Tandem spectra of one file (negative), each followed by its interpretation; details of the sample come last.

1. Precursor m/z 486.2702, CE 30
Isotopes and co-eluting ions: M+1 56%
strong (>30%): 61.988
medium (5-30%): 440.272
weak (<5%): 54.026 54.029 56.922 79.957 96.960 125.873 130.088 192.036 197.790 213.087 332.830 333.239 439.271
Tentative composition C24H40NO9-. Another ion of the same compound would help confirm this. (p = 0.58). Retention 250 s.

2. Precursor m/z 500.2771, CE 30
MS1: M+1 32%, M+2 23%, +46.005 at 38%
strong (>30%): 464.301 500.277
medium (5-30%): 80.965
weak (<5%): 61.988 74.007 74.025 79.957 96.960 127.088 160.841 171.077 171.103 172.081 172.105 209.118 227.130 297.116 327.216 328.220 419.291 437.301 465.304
Tentative composition C26H43ClNO6-. Another ion of the same compound would help confirm this. (p = 0.61). Retention 252 s.
Fragment ions: m/z 464.301 C26H42NO6- (HCl lost) | m/z 500.277 C26H43ClNO6- (precursor)

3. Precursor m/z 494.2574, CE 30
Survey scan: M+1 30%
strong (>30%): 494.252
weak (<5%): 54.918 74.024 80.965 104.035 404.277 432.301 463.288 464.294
No annotation. Retention 254 s.

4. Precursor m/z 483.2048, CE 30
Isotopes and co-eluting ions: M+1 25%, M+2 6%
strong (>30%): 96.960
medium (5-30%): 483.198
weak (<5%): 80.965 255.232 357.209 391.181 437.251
Tentative composition C24H35O8S-. (p = 0.67). Retention 254 s.
Fragment ions: m/z 96.960 HO4S-

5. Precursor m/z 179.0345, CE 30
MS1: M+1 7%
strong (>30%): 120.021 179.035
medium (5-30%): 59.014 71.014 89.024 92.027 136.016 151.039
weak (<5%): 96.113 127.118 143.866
Likely 4-Hydroxyphenylpyruvate, O=C(O)C(=O)Cc1ccc(O)cc1 (C9H8O4, [M-H]-). (p = 0.71). Retention 254 s.
Ranked candidates for C9H8O4 [M-H]-: 4-Hydroxyphenylpyruvate, O=C(O)C(=O)Cc1ccc(O)cc1: 0.71 | not listed: 0.29
Fragment ions: m/z 59.014 C2H3O2- acetate or sugar cross-ring ion | m/z 71.014 C3H3O2- | m/z 92.027 C6H4O-• | m/z 120.021 C7H4O2-• | m/z 136.016 C7H4O3-• | m/z 151.039 C8H7O3- (CO lost) | m/z 179.035 C9H7O4- (precursor)

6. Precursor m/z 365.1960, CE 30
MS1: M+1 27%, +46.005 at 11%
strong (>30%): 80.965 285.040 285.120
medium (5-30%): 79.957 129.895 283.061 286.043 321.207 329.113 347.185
Precursor loses H2O to 347.185, CO2 to 321.207. Retention 255 s.

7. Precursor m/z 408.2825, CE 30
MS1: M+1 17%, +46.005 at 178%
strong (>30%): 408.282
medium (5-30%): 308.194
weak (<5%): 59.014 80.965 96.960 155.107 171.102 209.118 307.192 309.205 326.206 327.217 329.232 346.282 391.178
The ion is C24H39O5-. What was isolated is the M+1 isotope of that ion. Retention 257 s.

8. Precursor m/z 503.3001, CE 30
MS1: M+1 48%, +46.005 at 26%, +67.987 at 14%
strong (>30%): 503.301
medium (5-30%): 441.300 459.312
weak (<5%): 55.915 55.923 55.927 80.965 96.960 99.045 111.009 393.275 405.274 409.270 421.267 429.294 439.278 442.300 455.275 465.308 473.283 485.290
C29H43O7-; most likely C29H44O7 as [M-H]-. No structure assigned. Retention 259 s.

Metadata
Species: Mus musculus
Instrument: Thermo Orbitrap Exploris 120
Study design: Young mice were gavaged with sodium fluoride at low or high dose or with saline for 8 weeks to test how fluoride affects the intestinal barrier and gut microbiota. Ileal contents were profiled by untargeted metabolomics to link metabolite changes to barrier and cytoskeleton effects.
Sample: treatment: sodium fluoride (gavage); extract: 80% methanol-water; time: 8 weeks; dose: 12 mg/kg; strain: C57BL/6J; material: ileal contents
Title: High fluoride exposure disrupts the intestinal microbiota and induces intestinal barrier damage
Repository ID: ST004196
